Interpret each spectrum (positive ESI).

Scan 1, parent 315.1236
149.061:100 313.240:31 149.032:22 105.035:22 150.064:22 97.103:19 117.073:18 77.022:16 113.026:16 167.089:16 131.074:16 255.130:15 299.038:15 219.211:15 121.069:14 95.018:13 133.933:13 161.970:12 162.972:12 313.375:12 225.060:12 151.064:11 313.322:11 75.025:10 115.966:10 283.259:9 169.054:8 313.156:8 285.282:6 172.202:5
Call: Ion C18H19O5+, likely [M+H]+ of C18H18O5; structure open. Some main peaks are unassigned, so the spectrum may be mixed. Eluted at 471 s.

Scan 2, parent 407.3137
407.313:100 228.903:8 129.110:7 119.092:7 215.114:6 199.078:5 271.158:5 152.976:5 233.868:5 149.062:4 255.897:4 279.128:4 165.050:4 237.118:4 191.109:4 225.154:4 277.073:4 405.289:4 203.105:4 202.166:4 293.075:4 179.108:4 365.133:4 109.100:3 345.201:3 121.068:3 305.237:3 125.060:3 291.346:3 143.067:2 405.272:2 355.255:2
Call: Composition C23H44NaO4+; not identified further. This ion alone may not settle the call. Eluted at 465 s.

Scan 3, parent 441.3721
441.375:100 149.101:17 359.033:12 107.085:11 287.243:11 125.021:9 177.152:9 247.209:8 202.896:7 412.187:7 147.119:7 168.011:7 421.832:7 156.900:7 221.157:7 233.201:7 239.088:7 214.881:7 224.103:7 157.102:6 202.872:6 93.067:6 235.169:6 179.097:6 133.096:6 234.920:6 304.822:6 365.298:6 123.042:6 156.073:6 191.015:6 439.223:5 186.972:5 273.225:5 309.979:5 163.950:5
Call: Tentative composition C30H49O2+. A better scan would help confirm this. Eluted at 469 s.

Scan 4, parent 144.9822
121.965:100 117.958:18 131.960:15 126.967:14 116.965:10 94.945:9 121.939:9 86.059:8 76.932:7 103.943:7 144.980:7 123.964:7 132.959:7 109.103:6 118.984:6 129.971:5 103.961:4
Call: Reads as inorganic or metal-containing ion. (p = 0.80). Eluted at 461 s.

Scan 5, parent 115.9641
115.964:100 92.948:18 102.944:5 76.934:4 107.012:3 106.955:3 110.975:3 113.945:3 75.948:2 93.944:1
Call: Reads as inorganic or metal-containing ion. A better scan would help confirm this. (p = 0.78). Eluted at 466 s.

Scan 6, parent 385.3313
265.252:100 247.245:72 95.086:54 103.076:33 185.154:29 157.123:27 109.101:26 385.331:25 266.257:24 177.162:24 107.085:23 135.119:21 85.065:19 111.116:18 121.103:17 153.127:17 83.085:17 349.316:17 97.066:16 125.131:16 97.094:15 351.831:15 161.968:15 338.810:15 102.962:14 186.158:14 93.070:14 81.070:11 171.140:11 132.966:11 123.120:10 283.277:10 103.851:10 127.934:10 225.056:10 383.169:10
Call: Composition C23H45O4+; not identified further. A better scan would help confirm this. Eluted at 465 s.

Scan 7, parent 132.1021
86.096:100[C5H12N+ loss of CH2O2] 132.104:22 115.962:17 109.019:13 87.101:5 97.010:5 126.972:4
Call: [M+H]+ of C6H13NO2; a weak lead is Leucine, CC(C)CC(N)C(=O)O or something close to it. Class: Carboxylic acids and derivatives. A better scan would help confirm this. (p = 0.55). Eluted at 481 s.
Ranked candidates for C6H13NO2 [M+H]+: Leucine, CC(C)CC(N)C(=O)O (0.55); Isoleucine, CCC(C)C(N)C(=O)O (0.10); none of these (0.35)

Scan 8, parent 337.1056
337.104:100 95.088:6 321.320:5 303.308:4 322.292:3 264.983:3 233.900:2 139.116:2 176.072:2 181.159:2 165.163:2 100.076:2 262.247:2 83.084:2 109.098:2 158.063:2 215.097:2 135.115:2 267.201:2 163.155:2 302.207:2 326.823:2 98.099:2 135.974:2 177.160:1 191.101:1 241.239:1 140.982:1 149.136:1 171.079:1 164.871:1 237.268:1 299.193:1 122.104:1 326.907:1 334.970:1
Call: Tentative composition C18H18NaO5+. Eluted at 486 s.

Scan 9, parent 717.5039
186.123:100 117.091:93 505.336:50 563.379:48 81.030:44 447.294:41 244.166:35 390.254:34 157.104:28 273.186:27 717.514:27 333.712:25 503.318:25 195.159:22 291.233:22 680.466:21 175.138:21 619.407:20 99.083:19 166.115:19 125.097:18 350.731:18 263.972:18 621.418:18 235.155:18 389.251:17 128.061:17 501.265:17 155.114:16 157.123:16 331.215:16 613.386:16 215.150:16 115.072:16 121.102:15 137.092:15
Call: Low-mass fragments fit 157.123 C9H17O2+, 121.102 C9H13+, 117.091 C6H13O2+. Eluted at 483 s.

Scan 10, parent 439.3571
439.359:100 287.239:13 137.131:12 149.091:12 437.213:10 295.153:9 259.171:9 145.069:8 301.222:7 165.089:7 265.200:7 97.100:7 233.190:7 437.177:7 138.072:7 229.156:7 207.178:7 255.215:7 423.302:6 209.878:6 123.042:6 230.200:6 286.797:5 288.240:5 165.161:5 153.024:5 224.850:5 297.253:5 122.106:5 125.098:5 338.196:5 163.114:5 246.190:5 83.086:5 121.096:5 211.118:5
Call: Tentative composition C30H47O2+. A better scan would help confirm this. Eluted at 479 s.

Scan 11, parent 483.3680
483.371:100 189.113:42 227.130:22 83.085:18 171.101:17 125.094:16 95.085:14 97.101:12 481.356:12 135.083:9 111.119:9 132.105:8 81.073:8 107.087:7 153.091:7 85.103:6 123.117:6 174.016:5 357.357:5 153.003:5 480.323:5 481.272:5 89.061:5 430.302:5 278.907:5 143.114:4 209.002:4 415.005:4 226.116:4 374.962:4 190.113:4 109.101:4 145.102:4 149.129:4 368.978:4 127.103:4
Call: Low-mass fragments fit 149.129 C6H17N2O2+, 145.102 C11H13+, 109.101 C8H13+, 97.101 C7H13+, 95.085 C7H11+. Eluted at 448 s.

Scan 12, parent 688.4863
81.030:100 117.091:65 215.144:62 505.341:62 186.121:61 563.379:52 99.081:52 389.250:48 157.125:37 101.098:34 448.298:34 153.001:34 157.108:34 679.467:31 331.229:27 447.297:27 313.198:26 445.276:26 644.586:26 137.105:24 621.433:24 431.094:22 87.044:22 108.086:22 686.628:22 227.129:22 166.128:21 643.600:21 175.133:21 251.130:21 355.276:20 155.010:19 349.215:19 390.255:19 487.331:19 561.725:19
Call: Low-mass fragments fit 117.091 C6H13O2+, 99.081 C6H11O+, 87.044 C4H7O2+. Eluted at 472 s.

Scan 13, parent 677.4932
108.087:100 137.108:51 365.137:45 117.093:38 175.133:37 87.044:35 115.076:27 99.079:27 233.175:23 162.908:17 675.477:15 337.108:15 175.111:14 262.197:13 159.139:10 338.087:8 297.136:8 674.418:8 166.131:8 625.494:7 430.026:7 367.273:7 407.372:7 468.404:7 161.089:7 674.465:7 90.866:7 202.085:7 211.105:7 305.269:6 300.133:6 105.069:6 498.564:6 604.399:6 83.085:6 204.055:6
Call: Low-mass fragments fit 159.139 C9H19O2+, 137.108 C8H13N2+, 115.076 C6H11O2+. Eluted at 474 s.

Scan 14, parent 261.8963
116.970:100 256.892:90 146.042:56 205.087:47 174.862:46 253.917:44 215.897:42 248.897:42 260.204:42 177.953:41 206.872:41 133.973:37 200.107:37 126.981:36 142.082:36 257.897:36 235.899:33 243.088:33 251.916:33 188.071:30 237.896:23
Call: Reads as inorganic or metal-containing ion. (p = 0.65). Eluted at 481 s.

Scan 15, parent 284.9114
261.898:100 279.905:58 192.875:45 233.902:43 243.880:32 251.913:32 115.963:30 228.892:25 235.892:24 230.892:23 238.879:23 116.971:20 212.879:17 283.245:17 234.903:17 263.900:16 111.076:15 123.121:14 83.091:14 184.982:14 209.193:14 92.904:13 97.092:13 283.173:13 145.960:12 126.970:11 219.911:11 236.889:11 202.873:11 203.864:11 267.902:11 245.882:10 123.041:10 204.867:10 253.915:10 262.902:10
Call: Reads as inorganic or metal-containing ion. (p = 0.65). Eluted at 455 s.

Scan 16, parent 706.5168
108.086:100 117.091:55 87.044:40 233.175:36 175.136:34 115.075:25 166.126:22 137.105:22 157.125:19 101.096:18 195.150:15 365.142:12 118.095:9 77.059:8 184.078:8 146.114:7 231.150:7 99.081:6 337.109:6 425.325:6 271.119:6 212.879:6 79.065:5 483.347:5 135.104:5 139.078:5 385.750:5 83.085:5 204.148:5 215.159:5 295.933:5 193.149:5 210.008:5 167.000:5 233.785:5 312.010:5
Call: Low-mass fragments fit 101.096 C6H13O+, 87.044 C4H7O2+. Eluted at 486 s.

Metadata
Source: Homo sapiens
MS platform: maXis
Sample: cesarean delivery: No; extract: 90% ethanol; material: stool; clinical group: rotavirus vaccine non-responder; treatment: antibiotic use: <1 month
Title: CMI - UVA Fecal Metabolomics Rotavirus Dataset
Keywords: CMI, GNPS, Fecal, Metabolomics
Accession: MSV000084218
